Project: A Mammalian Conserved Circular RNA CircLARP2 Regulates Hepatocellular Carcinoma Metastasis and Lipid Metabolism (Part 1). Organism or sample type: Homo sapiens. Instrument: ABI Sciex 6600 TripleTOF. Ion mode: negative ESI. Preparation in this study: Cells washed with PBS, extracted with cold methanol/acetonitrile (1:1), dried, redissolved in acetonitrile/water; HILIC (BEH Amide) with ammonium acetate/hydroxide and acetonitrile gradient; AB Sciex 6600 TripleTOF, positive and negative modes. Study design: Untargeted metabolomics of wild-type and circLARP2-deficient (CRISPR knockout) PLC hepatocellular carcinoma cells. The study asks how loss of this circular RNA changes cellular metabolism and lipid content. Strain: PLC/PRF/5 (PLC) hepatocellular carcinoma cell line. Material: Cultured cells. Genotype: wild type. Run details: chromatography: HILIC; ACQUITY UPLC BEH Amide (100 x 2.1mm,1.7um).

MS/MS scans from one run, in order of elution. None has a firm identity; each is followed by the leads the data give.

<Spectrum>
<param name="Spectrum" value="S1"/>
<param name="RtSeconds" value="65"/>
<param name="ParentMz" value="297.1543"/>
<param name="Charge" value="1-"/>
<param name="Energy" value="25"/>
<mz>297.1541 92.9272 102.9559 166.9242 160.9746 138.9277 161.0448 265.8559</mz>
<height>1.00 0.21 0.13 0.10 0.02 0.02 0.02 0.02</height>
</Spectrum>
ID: Likely inorganic or metal-containing ion. (p = 0.80)

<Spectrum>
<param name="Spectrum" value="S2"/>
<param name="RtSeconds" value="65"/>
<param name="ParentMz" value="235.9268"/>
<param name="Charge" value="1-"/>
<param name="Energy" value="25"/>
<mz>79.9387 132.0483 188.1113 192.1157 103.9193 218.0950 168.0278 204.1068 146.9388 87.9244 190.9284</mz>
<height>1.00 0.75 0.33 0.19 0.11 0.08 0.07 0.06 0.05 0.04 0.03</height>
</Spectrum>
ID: Likely inorganic or metal-containing ion. This scan alone may not settle the call. (p = 0.78) The spectrum may be mixed.

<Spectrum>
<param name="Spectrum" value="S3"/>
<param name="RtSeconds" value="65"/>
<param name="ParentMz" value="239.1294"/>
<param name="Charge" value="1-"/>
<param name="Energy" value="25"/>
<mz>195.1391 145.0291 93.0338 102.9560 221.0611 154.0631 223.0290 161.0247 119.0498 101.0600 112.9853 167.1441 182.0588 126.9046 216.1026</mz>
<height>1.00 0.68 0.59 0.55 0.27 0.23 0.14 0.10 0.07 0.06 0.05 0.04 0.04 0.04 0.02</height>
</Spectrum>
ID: Mass differences fit CO2 to 195.1391. The spectrum may be mixed.

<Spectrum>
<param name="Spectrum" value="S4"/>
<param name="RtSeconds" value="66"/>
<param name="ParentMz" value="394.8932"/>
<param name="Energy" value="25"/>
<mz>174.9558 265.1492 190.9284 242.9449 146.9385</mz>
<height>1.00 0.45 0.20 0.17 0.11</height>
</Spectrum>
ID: Likely inorganic or metal-containing ion. (p = 0.80)

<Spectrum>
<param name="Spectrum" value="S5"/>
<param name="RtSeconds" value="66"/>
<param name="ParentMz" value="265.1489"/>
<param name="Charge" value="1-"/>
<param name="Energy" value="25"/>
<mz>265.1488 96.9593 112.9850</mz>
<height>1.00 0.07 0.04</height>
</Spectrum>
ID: Tentative composition C12H25O4S-. This scan alone may not settle the call.

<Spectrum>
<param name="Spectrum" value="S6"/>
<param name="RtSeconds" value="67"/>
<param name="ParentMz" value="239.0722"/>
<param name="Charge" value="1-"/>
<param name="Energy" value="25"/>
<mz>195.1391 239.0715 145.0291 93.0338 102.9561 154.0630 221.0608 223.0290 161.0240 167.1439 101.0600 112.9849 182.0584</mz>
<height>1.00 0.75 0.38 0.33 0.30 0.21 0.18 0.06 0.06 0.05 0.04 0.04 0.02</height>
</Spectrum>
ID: Tentative composition C15H11O3-. The spectrum may be mixed.

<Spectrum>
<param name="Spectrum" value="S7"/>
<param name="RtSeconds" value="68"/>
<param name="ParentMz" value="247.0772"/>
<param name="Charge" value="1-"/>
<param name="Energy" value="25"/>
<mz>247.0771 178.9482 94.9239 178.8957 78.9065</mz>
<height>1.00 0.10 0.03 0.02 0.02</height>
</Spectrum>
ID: Tentative composition C17H11O2-.

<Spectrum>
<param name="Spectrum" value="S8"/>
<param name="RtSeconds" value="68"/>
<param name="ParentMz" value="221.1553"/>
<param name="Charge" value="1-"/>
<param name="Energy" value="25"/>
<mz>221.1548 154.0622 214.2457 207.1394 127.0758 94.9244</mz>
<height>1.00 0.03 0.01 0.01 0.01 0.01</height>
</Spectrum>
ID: Tentative composition C14H21O2-. This scan alone may not settle the call.

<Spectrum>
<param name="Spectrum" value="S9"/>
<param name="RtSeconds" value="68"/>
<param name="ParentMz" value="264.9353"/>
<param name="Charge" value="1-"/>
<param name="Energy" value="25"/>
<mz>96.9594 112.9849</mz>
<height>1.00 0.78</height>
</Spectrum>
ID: Probably not a sample metabolite as such: salt cluster ion, C4H4O8Na2K-. This scan alone may not settle the call. (p = 0.94) The spectrum may be mixed.

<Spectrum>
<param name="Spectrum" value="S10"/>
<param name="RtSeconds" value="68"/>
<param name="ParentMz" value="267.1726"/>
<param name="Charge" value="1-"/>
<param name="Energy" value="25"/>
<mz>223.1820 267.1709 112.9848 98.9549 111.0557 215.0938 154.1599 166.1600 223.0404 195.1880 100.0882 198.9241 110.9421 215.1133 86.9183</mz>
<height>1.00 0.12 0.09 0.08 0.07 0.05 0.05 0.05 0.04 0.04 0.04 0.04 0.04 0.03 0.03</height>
<annotation>"C13H23N2O- (loss of CO2)" "C14H23N2O3- (precursor)" "" "" "" "" "C10H20N-" "C11H20N-" "" "C12H23N2- (loss of C2O3)" "" "" "" "" ""</annotation>
</Spectrum>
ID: Tentative composition C14H23N2O3-. (p = 0.75)

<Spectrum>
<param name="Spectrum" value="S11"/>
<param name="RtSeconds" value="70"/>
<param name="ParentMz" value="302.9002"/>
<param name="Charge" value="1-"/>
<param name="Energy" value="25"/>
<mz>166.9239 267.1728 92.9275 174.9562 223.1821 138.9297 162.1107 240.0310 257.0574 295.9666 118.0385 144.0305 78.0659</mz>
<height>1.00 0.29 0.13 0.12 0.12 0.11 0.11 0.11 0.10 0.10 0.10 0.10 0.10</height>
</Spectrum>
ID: Likely inorganic or metal-containing ion. This scan alone may not settle the call. (p = 0.78)

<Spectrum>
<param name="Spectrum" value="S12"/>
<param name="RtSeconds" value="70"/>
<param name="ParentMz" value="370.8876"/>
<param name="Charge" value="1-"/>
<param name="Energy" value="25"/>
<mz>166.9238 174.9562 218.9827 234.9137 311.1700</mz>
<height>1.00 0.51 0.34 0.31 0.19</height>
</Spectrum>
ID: Likely inorganic or metal-containing ion. (p = 0.65)

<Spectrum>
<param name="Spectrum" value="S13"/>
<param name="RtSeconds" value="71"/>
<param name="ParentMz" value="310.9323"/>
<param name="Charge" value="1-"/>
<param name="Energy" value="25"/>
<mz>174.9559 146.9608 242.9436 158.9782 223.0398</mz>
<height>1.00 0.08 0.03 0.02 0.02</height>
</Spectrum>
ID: Likely inorganic or metal-containing ion. (p = 0.80) The spectrum may be mixed.

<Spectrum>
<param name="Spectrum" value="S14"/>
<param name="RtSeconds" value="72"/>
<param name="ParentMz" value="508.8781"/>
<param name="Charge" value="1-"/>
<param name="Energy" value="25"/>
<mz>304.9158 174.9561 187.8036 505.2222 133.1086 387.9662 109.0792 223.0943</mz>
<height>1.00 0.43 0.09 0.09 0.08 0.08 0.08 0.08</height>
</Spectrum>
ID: Likely inorganic or metal-containing ion. (p = 0.65)

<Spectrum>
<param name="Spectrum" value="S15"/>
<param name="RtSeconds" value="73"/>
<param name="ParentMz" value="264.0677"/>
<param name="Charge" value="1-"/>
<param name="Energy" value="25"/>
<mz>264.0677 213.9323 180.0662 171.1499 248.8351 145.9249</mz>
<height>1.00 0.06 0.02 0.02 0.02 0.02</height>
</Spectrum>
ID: Tentative composition C16H10NO3-. This scan alone may not settle the call.

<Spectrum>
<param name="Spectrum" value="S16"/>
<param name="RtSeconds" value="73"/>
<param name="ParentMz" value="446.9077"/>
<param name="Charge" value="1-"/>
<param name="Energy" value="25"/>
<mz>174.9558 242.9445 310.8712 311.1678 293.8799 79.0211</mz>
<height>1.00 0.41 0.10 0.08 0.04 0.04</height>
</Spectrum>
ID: Likely inorganic or metal-containing ion. (p = 0.80)
